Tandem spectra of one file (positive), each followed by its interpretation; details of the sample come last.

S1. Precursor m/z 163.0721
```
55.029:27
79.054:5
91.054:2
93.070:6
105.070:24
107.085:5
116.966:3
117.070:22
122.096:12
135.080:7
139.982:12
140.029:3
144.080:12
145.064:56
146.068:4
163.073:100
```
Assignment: Tentative composition C8H12NaO2+. This ion alone may not settle the call. Observed at 3.3 min.

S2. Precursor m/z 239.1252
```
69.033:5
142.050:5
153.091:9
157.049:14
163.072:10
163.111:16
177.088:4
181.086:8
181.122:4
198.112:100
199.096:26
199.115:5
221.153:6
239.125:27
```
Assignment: The ion is C11H20NaO4+. This ion alone may not settle the call. Some main peaks are unassigned, so the spectrum may be mixed. Observed at 3.5 min.

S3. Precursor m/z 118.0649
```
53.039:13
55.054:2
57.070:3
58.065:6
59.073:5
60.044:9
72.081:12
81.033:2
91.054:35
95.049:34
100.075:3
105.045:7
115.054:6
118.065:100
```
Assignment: The ion is C8H8N+. This scan alone may not settle the call. Observed at 3.5 min.

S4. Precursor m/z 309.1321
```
81.070:50 C6H9+
95.085:10 C7H11+
99.080:100 C6H11O+
120.057:7
123.044:37 C7H7O2+
123.080:10 C8H11O+
123.116:5 C9H15+
139.039:5 C7H7O3+
141.091:13 C8H13O2+
151.039:5 C8H7O3+
159.101:5 C8H15O3+
167.034:15 C8H7O4+
169.049:26 C8H9O4+
193.049:10 C10H9O4+
195.028:11 C9H7O5+
241.074:5
259.085:7
269.069:8
286.086:6
287.079:13
309.130:25 C16H21O6+ (precursor)
```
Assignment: Tentatively 11-Hydroxycurvularin, CC1CCCC(O)CC(=O)c2c(O)cc(O)cc2CC(=O)O1 (C16H20O6, [M+H]+). Estimated probability 0.67. Observed at 3.4 min.
Ranked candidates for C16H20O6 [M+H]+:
11-Hydroxycurvularin, CC1CCCC(O)CC(=O)c2c(O)cc(O)cc2CC(=O)O1: 67%
Curvulone C, CC1CCCC(CC(=O)c2c(O)cc(O)cc2CC(=O)O)O1: 9%
Sumalactone D, CC(O)C1CCCCC(=O)c2c(O)cc(O)cc2CC(=O)O1: 4%
not listed: 20%

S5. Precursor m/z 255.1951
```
69.070:6 C5H9+
71.049:14 C4H7O+
81.070:14 C6H9+
89.060:6
93.070:10 C7H9+
95.085:16 C7H11+
105.070:7 C8H9+
107.085:15 C8H11+
109.101:15 C8H13+
119.085:10 C9H11+
121.101:15 C9H13+
123.117:7 C9H15+
125.096:10 C8H13O+
127.112:9 C8H15O+
133.101:15 C10H13+
135.117:14 C10H15+
145.101:13
147.117:10
149.132:12 C11H17+
151.112:16 C10H15O+
159.117:12 C12H15+ (loss of C3H12O3)
161.132:5 C12H17+ (loss of C3H10O3)
163.072:100
177.088:10
191.179:19 C14H23+ (loss of CH2O2 + H2O)
201.164:12 C15H21+ (loss of 3 H2O)
219.174:20 C15H23O+ (loss of 2 H2O)
237.184:12 C15H25O2+ (loss of H2O)
```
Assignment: Ion C15H27O3+, likely [M+H]+ of C15H26O3; structure open. Estimated probability 0.82. Observed at 3.4 min.

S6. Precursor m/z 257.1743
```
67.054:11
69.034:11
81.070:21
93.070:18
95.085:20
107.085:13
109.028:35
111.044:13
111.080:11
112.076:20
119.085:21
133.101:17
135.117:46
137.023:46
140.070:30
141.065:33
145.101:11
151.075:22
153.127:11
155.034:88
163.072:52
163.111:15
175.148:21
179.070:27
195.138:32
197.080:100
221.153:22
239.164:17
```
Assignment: Ion C14H25O4+, likely [M+H]+ of C14H24O4; structure open. Observed at 3.4 min.

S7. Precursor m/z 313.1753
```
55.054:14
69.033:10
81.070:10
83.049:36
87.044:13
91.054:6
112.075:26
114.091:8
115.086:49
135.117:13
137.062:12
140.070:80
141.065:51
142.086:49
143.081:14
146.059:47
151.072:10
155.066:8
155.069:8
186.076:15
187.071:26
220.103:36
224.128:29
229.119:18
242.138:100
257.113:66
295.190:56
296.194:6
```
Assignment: Neutral losses: C4H8 to 257.113. Low-mass fragments fit 143.081 C6H11N2O2+, 142.086 C7H12NO2+, 141.065 C6H9N2O2+, 140.070 C7H10NO2+, 135.117 C10H15+, 115.086 C5H11N2O+, 114.091 C6H12NO+, 112.075 C6H10NO+, 91.054 C7H7+, 87.044 C4H7O2+, 83.049 C5H7O+, 81.070 C6H9+, 69.033 C4H5O+, 55.054 C4H7+. Ranked ion formulas (unconfirmed): C15H25N2O5+ (score 0.17, explains 76%). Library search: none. Observed at 3.4 min.

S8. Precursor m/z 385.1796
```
261.106:100 C8H15N5O5+•
262.109:6
323.143:24 C11H20N6NaO4+ (loss of C2H6O2)
337.159:38 C12H22N6NaO4+ (loss of CH4O2)
```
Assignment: Tentative composition C13H26N6NaO6+. Estimated probability 0.67. Observed at 3.4 min.
Ranked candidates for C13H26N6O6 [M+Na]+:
COCN(COC)c1nc(N(CO)CO)nc(N(COC)COC)n1: 32%
COCN(CO)c1nc(N(CO)COC)nc(N(COC)COC)n1: 12%
not listed: 56%

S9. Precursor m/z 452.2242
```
84.081:51 C5H10N+
123.117:17 C9H15+
166.159:31 C11H20N+
269.069:6
287.080:10
298.200:100 C16H28NO4+
299.204:9
452.225:32 C21H35NNaO8+ (precursor)
```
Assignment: Tentatively COC(=O)CCC(=O)OCCN1C(C)(C)CC(OC(=O)CCC(=O)OC)CC1(C)C (C21H35NO8, [M+Na]+). Estimated probability 0.52. Observed at 3.4 min.
Ranked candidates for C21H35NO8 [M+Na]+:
COC(=O)CCC(=O)OCCN1C(C)(C)CC(OC(=O)CCC(=O)OC)CC1(C)C: 52%
not listed: 48%

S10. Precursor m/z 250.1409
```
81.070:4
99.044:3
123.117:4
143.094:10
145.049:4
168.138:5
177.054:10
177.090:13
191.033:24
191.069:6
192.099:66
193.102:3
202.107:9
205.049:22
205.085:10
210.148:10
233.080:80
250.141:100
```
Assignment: Tentative composition C12H21NNaO3+. This ion alone may not settle the call. Observed at 3.5 min.

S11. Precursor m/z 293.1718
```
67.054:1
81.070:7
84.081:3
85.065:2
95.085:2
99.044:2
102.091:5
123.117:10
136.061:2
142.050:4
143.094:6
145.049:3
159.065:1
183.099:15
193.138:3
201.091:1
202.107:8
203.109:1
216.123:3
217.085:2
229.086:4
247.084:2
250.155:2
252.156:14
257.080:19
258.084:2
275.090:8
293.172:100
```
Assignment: Low-mass fragments fit 159.065 C7H11O4+, 145.049 C6H9O4+, 136.061 C5H6N5+, 123.117 C9H15+, 102.091 C5H12NO+, 99.044 C5H7O2+, 95.085 C7H11+, 85.065 C5H9O+, 84.081 C5H10N+, 81.070 C6H9+, 67.054 C5H7+. No formula scored well. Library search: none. Observed at 3.5 min.

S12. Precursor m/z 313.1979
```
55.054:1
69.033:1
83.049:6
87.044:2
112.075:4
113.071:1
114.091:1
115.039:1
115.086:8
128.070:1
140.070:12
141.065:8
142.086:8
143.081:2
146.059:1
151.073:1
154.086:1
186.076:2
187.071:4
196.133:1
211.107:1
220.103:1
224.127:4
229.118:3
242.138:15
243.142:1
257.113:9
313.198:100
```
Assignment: The ion is C15H30NaO5+. This ion alone may not settle the call. Observed at 3.4 min.

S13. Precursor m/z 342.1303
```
85.065:3 C5H9O+
121.028:2 C7H5O2+
127.075:3 C7H11O2+
145.086:3 C7H13O3+
147.117:3 C11H15+
153.963:2
160.037:2 C7H7NNaO2+
161.024:2 C9H5O3+
161.044:3 C6H9O5+
171.973:2
179.033:3 C9H7O4+
189.127:2 C13H17O+
193.122:2 C12H17O2+
217.085:2 C13H13O3+
220.068:2
230.078:2 C11H13NNaO3+
245.102:2
257.078:5 C13H14NaO4+ (loss of C4H7NO)
258.073:26 C12H13NNaO4+ (loss of C5H8O)
259.078:2
262.079:5
264.058:2
283.057:2 C14H12NaO5+ (loss of C3H9N)
291.054:2
301.067:10
306.068:3
309.064:3
342.130:100 C17H21NNaO5+ (precursor)
```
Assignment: Tentative composition C17H21NNaO5+. Estimated probability 0.87. Observed at 3.5 min.

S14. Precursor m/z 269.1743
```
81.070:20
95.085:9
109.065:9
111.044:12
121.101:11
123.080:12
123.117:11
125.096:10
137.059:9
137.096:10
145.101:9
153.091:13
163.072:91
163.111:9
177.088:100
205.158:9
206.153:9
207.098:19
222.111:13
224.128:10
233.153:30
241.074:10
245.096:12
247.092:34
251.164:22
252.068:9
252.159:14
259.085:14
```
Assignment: The ion is C15H25O4+. This scan alone may not settle the call. Some main peaks are unassigned, so the spectrum may be mixed. Observed at 3.4 min.

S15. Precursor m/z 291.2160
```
71.049:31 C4H7O+
81.070:100 C6H9+
93.070:22 C7H9+
95.085:70 C7H11+
99.080:36 C6H11O+
105.070:22 C8H9+
107.085:25 C8H11+
109.101:22 C8H13+
119.085:21 C9H11+
121.101:26 C9H13+
123.080:33 C8H11O+
123.117:72 C9H15+
127.111:21 C8H15O+
133.101:34 C10H13+
143.094:46
145.101:25 C11H13+
147.116:21 C11H15+
149.132:41 C11H17+
151.112:21 C10H15O+
159.116:22 C12H15+
167.034:35
191.179:44 C14H23+
193.049:36
195.029:20
201.163:32 C15H21+ (loss of H10O5)
202.107:50
219.174:90 C15H23O+ (loss of H8O4)
237.184:83 C15H25O2+ (loss of 3 H2O)
```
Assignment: Ion C15H31O5+, likely [M+H]+ of C15H30O5; structure open. Estimated probability 0.79. Observed at 3.4 min.

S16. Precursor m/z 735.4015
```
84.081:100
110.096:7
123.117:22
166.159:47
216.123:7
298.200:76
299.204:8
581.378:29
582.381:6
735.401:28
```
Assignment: Low-mass fragments fit 166.159 C11H20N+, 123.117 C9H15+, 110.096 C7H12N+, 84.081 C5H10N+. No formula scored well. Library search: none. Observed at 3.5 min.

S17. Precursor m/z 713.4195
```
81.070:9 C6H9+
84.081:26 C5H10N+
102.091:7 C5H12NO+
115.039:7 C5H7O3+
123.117:28 C9H15+
159.065:21 C7H11O4+
166.159:7 C11H20N+
202.107:7 C9H16NO4+
216.123:100 C10H18NO4+
217.126:6
242.138:6 C12H20NO4+
285.180:7 C14H25N2O4+
298.201:30 C16H28NO4+
499.300:11 C25H43N2O8+
713.419:26 C36H61N2O12+ (precursor)
```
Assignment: Tentative composition C36H61N2O12+. Estimated probability 0.67. Observed at 3.5 min.

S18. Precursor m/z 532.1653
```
81.033:100 C5H5O+
85.028:5 C4H5O2+
109.028:31 C6H5O2+
127.039:34 C6H7O3+
137.023:5 C7H5O3+
139.039:12 C7H7O3+
141.054:21 C7H9O3+
155.034:54 C7H7O4+
157.049:8 C7H9O4+
169.049:9 C8H9O4+
311.075:11 C14H15O8+
465.102:8 C21H21O12+ (loss of CH9NO2)
```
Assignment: Ion C22H30NO14+, likely [M+NH4]+ of C22H26O14; structure open. Estimated probability 0.83. Observed at 3.4 min.

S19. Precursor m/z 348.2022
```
81.070:5 C6H9+
123.117:6 C9H15+
136.062:100 C5H6N5+
163.072:13
202.107:4
225.109:9
303.097:7
330.192:16 C17H24N5O2+ (loss of H2O)
348.202:89 C17H26N5O3+ (precursor)
```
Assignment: Ion C17H26N5O3+, likely [M+H]+ of C17H25N5O3; structure open. Estimated probability 0.74. Observed at 3.5 min.
Ranked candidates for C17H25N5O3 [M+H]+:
O=C(O)CCCCCCCCCCC(=O)Nc1ncnc2nc[nH]c12 (in silico): 16%
not listed: 84%

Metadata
Species: Alternaria
Instrument: Q Exactive
Material: fungal culture extract
Time: 3 weeks
Extract: ethyl acetate
Method: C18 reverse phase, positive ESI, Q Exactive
Project: Chemical and Genetic Fungal Diversity
Keywords: LCMS, ALTERNARIA
MassIVE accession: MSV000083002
